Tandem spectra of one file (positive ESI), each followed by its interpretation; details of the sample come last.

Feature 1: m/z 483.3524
283.1766	2
177.1118	3
175.1338	3
133.0860	13	C6H13O3+
117.0913	22	C6H13O2+
115.0759	2
101.0601	17	C5H9O2+
99.0809	2
89.0602	22	C4H9O2+
87.0448	2
71.0862	3
59.0500	100	C3H7O+
57.0708	2
57.0343	8	C3H5O+
What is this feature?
Likely PPG (8), CC(O)COC(C)COC(C)COC(C)COC(C)COC(C)COC(C)COC(C)CO or a close isomer (C24H50O9, [M+H]+). Confidence 0.90. Retention time: 1461 s.
Chance of each structure for C24H50O9 [M+H]+: PPG (8), CC(O)COC(C)COC(C)COC(C)COC(C)COC(C)COC(C)COC(C)CO (25%) | CC(O)COC(C)COC(C)COC(C)COCC(C)OCC(C)OCC(C)OCC(C)O (12%) | none of these (63%)

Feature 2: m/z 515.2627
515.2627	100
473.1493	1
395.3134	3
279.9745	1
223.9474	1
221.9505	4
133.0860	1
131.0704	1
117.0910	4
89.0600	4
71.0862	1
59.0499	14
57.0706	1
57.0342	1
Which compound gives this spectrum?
Fragments with one fitting formula: 133.0860 C6H13O3+, 131.0704 C6H11O3+, 117.0910 C6H13O2+, 89.0600 C4H9O2+, 71.0862 C5H11+. Commonly read as 89.0600 (polyethylene glycol unit), though other structures fit. Retention time: 1461 s.

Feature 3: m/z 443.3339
443.3348	100	C23H48NaO6+ (precursor)
343.1729	1
175.1328	1	C9H19O3+
139.0155	1
133.0861	1
117.0914	6	C6H13O2+
115.0757	1
90.9771	1
89.0604	2
71.0862	1
60.0532	1
59.0499	19	C3H7O+
57.0706	1	C4H9+
57.0343	2	C3H5O+
What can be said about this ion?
Tentative composition C23H48NaO6+. Confidence 0.52. Retention time: 1463 s.
Chance of each structure for C23H48O6 [M+Na]+: CCCCCCCCOC(C)COC(C)COC(C)COC(C)COC(C)CO (9%) | CCCCCCCCOCC(C)OCC(C)OCC(C)OCC(C)OCC(C)O (in silico) (7%) | CCCCOCC(C)OCC(C)OCC(C)OCC(C)OCC(C)OCCCC (4%) | none of these (80%)

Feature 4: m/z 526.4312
327.2005	6
283.1754	3
177.1121	13
134.0896	2
133.0861	71
102.0637	6
101.0601	45	C5H9O2+
89.0602	100
87.0447	8	C4H7O2+
85.1017	7	C6H13+
71.0862	9	C5H11+
59.0500	17	C3H7O+
57.0706	10	C4H9+
Annotation?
Tentatively CCCCCCCCCCCCCOCCOCCOCCOCCOCCOCCOCCO or a related isomer (C27H56O8, [M+NH4]+). Confidence 0.67. Retention time: 1475 s.
Chance of each structure for C27H56O8 [M+NH4]+: CCCCCCCCCCCCCOCCOCCOCCOCCOCCOCCOCCO (67%) | CC(C)CCCCCCCCCCOCCOCCOCCOCCOCCOCCOCCO (4%) | none of these (29%)

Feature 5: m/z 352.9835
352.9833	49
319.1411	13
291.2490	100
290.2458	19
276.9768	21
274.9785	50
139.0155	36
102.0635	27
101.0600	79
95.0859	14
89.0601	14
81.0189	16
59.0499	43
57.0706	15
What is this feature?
Fragments with one fitting formula: 101.0600 C5H9O2+, 95.0859 C7H11+, 89.0601 C4H9O2+. Retention time: 1476 s.

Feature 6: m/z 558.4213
175.1330	5	C9H19O3+
133.0856	3
117.0914	37	C6H13O2+
115.0755	6	C6H11O2+
101.0600	3
89.0602	8	C4H9O2+
60.0529	2
59.0499	100	C3H7O+
57.0342	7	C3H5O+
Best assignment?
[M+NH4]+ of C27H56O10; best candidate, uncertain: PPG (9), CC(O)COC(C)COC(C)COC(C)COC(C)COC(C)COC(C)COC(C)COC(C)CO. Likely class: Organooxygen compounds. Confidence 0.58. Retention time: 1481 s.
Chance of each structure for C27H56O10 [M+NH4]+: PPG (9), CC(O)COC(C)COC(C)COC(C)COC(C)COC(C)COC(C)COC(C)COC(C)CO (58%) | none of these (42%)

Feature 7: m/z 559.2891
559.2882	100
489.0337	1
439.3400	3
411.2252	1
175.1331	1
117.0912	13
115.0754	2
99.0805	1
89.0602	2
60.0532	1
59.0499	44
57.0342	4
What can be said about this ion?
Fragments with one fitting formula: 117.0912 C6H13O2+, 57.0342 C3H5O+. Retention time: 1482 s.

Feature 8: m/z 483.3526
283.1758	3
177.1122	4
175.1342	2
133.0860	15	C6H13O3+
117.0914	22	C6H13O2+
115.0757	5	C6H11O2+
101.0602	16	C5H9O2+
99.0811	2
89.0603	26	C4H9O2+
87.0449	2
71.0863	3
59.0500	100	C3H7O+
57.0707	2
57.0343	9	C3H5O+
Annotation?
Likely PPG (8), CC(O)COC(C)COC(C)COC(C)COC(C)COC(C)COC(C)COC(C)CO or a close isomer (C24H50O9, [M+H]+). Likely class: Organooxygen compounds. Confidence 0.90. Retention time: 1490 s.
Chance of each structure for C24H50O9 [M+H]+: PPG (8), CC(O)COC(C)COC(C)COC(C)COC(C)COC(C)COC(C)COC(C)CO (25%) | CC(O)COC(C)COC(C)COC(C)COCC(C)OCC(C)OCC(C)OCC(C)O (12%) | none of these (63%)

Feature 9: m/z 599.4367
530.9069	3
424.4203	2
332.8534	2
296.0357	2
133.0865	4
117.0914	21	C6H13O2+
115.0755	3
101.0601	26	C5H9O2+
99.0810	2
89.0603	12	C4H9O2+
71.0861	2
59.0499	100	C3H7O+
57.0344	4	C3H5O+
Which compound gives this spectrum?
Tentatively CC(O)COC(C)COC(C)COC(C)COC(C)COCC(C)OCC(C)OCC(C)OCC(C)OCC(C)O or a related isomer (C30H62O11, [M+H]+). Likely class: Organooxygen compounds. Confidence 0.52. Retention time: 1492 s.
Chance of each structure for C30H62O11 [M+H]+: PPG (10), CC(O)COC(C)COC(C)COC(C)COC(C)COC(C)COC(C)COC(C)COC(C)COC(C)CO (30%) | CC(O)COC(C)COC(C)COC(C)COC(C)COCC(C)OCC(C)OCC(C)OCC(C)OCC(C)O (13%) | none of these (57%)

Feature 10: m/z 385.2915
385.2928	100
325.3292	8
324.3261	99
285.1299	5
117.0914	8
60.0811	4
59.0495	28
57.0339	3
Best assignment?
Fragments with one fitting formula: 117.0914 C6H13O2+, 59.0495 C3H7O+. Retention time: 1495 s.

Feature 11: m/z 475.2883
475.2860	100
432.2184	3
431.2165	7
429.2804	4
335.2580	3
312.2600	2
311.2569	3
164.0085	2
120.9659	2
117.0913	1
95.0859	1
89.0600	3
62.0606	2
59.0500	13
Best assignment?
Fragments with one fitting formula: 117.0913 C6H13O2+, 95.0859 C7H11+, 89.0600 C4H9O2+, 62.0606 C2H8NO+. Commonly read as 89.0600 (polyethylene glycol unit), though other structures fit. Retention time: 1496 s.

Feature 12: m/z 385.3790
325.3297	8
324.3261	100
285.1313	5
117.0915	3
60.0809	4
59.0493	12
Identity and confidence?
Tentative composition C23H49N2O2+. Retention time: 1497 s.

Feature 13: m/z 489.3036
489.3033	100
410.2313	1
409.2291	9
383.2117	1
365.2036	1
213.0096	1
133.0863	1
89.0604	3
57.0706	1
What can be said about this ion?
The ion is C23H46NaO9+. Another ion of the same compound would help confirm this. Retention time: 1498 s.

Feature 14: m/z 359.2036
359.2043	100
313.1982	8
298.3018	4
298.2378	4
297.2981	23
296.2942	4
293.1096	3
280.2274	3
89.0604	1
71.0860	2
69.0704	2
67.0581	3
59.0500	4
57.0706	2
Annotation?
Tentative composition C16H32NaO7+. This spectrum alone may not be enough to confirm it. Retention time: 1501 s.

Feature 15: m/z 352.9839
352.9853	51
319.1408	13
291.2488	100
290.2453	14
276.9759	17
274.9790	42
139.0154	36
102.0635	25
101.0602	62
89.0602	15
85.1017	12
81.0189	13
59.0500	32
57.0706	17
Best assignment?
Fragments with one fitting formula: 101.0602 C5H9O2+, 89.0602 C4H9O2+, 85.1017 C6H13+. Commonly read as 89.0602 (polyethylene glycol unit), though other structures fit. Retention time: 1504 s.

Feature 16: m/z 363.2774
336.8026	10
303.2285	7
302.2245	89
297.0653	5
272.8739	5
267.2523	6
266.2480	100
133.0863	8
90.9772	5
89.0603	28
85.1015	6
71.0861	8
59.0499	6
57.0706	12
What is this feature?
Fragments with one fitting formula: 133.0863 C6H13O3+, 89.0603 C4H9O2+, 85.1015 C6H13+, 71.0861 C5H11+. Commonly read as 89.0603 (polyethylene glycol unit), though other structures fit. Retention time: 1505 s.

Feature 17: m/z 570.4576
177.1117	16
133.0860	71	C6H13O3+
117.0918	4	C6H13O2+
104.1073	2
101.0602	16	C5H9O2+
89.0602	100	C4H9O2+
87.0447	13	C4H7O2+
85.1020	3
71.0863	5	C5H11+
59.0500	18	C3H7O+
57.0707	4	C4H9+
What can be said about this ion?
Tentative composition C29H64NO9+. Confidence 0.66. Retention time: 1505 s.
Chance of each structure for C29H60O9 [M+NH4]+: CCCCCCCCCCCCCOCCOCCOCCOCCOCCOCCOCCOCCO (13%) | CCCCCCCCCCCCOCC(C)OCCOCCOCCOCCOCCOCCOCCO (4%) | none of these (83%)

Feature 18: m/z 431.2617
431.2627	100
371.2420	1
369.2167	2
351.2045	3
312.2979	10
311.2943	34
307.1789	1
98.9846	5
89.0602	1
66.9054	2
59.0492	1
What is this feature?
The ion is C20H40NaO8+. Another ion of the same compound would help confirm this. Retention time: 1511 s.

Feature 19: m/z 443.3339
443.3348	100	C23H48NaO6+ (precursor)
343.1723	4
175.1328	2	C9H19O3+
139.0156	1
133.0863	2
117.0913	13	C6H13O2+
98.9846	1
90.9771	2
89.0602	2
81.0704	2	C6H9+
60.0532	2
59.0500	39	C3H7O+
57.0707	1
57.0343	2	C3H5O+
Best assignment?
Tentative composition C23H48NaO6+. Confidence 0.52. Retention time: 1511 s.
Chance of each structure for C23H48O6 [M+Na]+: CCCCCCCCOC(C)COC(C)COC(C)COC(C)COC(C)CO (9%) | CCCCCCCCOCC(C)OCC(C)OCC(C)OCC(C)OCC(C)O (in silico) (7%) | CCCCOCC(C)OCC(C)OCC(C)OCC(C)OCC(C)OCCCC (4%) | none of these (80%)

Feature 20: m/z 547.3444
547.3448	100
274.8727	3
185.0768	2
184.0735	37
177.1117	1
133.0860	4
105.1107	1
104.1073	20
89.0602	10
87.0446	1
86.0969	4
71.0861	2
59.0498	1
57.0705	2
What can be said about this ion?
Fragments with one fitting formula: 133.0860 C6H13O3+, 104.1073 C5H14NO+, 89.0602 C4H9O2+, 86.0969 C5H12N+, 71.0861 C5H11+, 57.0705 C4H9+. Commonly read as 104.1073 (choline), 89.0602 (polyethylene glycol unit), though other structures fit. Retention time: 1516 s.

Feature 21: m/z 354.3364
354.3368	100	C22H44NO2+ (precursor)
336.3264	40	C22H42NO+ (loss of H2O)
324.3265	35	C21H42NO+ (loss of CH2O)
318.3170	9	C22H40N+ (loss of 2 H2O)
289.1147	10
285.0099	14
109.1015	9	C8H13+
95.0860	10	C7H11+
91.0579	23
83.0861	10	C6H11+
81.0706	9	C6H9+
60.0453	17	C2H6NO+
59.0500	12	C3H7O+
57.0708	9	C4H9+
What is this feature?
Tentatively the lipid SPB 22:2;O2 (C22H43NO2, [M+H]+). Confidence 0.53. Retention time: 1519 s.

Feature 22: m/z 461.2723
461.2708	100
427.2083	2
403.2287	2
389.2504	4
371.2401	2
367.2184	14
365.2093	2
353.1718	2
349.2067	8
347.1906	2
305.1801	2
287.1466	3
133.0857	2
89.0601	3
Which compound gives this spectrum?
Fragments with one fitting formula: 89.0601 C4H9O2+. Commonly read as 89.0601 (polyethylene glycol unit), though other structures fit. Retention time: 1519 s.

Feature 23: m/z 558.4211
175.1330	9	C9H19O3+
133.0859	5	C6H13O3+
117.0912	29	C6H13O2+
115.0756	4	C6H11O2+
101.0603	2
89.0603	12	C4H9O2+
87.0446	4
71.0863	2
59.0500	100	C3H7O+
57.0707	3
57.0343	9	C3H5O+
What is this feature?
[M+NH4]+ of C27H56O10; best candidate, uncertain: PPG (9), CC(O)COC(C)COC(C)COC(C)COC(C)COC(C)COC(C)COC(C)COC(C)CO. Likely class: Organooxygen compounds. Confidence 0.57. Retention time: 1521 s.
Chance of each structure for C27H56O10 [M+NH4]+: PPG (9), CC(O)COC(C)COC(C)COC(C)COC(C)COC(C)COC(C)COC(C)COC(C)CO (57%) | none of these (43%)

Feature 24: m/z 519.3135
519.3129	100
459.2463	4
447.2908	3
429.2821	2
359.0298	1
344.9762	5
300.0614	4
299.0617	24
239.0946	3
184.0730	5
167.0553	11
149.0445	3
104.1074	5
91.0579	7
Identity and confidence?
Reads as siloxane background ion. Confidence 0.95. Retention time: 1521 s.

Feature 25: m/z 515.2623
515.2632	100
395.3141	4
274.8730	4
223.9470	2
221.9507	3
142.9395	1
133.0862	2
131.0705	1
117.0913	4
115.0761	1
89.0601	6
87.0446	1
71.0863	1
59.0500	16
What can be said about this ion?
Fragments with one fitting formula: 133.0862 C6H13O3+, 131.0705 C6H11O3+, 117.0913 C6H13O2+, 115.0761 C6H11O2+, 89.0601 C4H9O2+, 87.0446 C4H7O2+. Commonly read as 89.0601 (polyethylene glycol unit), though other structures fit. Retention time: 1522 s.

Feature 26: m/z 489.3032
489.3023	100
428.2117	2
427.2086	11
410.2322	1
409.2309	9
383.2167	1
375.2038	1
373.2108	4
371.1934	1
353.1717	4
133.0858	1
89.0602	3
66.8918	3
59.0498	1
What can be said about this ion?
The ion is C23H46NaO9+. Another ion of the same compound would help confirm this. Retention time: 1523 s.

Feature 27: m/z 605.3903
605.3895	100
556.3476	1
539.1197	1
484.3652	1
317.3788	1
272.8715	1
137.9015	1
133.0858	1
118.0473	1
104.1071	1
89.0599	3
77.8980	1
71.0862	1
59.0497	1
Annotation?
Fragments with one fitting formula: 104.1071 C5H14NO+, 89.0599 C4H9O2+, 71.0862 C5H11+, 59.0497 C3H7O+. Commonly read as 104.1071 (choline), 89.0599 (polyethylene glycol unit), though other structures fit. Retention time: 1526 s.

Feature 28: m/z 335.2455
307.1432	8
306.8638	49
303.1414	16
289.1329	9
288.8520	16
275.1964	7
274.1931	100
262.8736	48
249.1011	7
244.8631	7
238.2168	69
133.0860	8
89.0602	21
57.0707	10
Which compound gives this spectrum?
Fragments with one fitting formula: 133.0860 C6H13O3+, 89.0602 C4H9O2+. Commonly read as 89.0602 (polyethylene glycol unit), though other structures fit. Retention time: 1526 s.

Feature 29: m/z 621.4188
621.4202	100	C30H62NaO11+ (precursor)
541.3057	3
133.0866	2	C6H13O3+
89.0603	4	C4H9O2+
71.0861	1	C5H11+
59.0499	2	C3H7O+
Annotation?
Tentatively CC(O)COC(C)COC(C)COC(C)COC(C)COCC(C)OCC(C)OCC(C)OCC(C)OCC(C)O or a related isomer (C30H62O11, [M+Na]+). Likely class: Organooxygen compounds. Another ion of the same compound would help confirm this. Confidence 0.51. Retention time: 1526 s.

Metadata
Sample origin: Bathymodiolus brooksi
Mass spectrometer: Q Exactive
Preparation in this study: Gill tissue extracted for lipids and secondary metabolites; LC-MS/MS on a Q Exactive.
Sample: material: gill tissue
Data set: Bathymodiolus comp
